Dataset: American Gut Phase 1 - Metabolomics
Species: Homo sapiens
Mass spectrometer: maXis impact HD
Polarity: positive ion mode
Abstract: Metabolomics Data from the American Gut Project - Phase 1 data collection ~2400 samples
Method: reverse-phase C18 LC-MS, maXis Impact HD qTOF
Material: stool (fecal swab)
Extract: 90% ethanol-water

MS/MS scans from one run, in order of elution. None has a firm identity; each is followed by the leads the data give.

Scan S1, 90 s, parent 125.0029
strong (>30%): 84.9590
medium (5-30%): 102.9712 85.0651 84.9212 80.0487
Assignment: Reads as inorganic or metal-containing ion. Estimated probability 0.65.

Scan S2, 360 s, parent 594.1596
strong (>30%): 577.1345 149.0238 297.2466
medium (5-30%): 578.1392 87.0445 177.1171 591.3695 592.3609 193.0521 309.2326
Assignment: Losses from the precursor: NH3 to 577.1345. By mass alone: 87.0445 C4H7O2+.

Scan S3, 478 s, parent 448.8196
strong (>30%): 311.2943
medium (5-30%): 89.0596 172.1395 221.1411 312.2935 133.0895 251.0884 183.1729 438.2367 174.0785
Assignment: By mass alone: 89.0596 C4H9O2+. Possible markers: 89.0596 (polyethylene glycol unit).

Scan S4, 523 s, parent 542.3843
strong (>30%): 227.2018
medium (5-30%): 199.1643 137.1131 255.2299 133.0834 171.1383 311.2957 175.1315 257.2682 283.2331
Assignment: By mass alone: 171.1383 C10H19O2+.
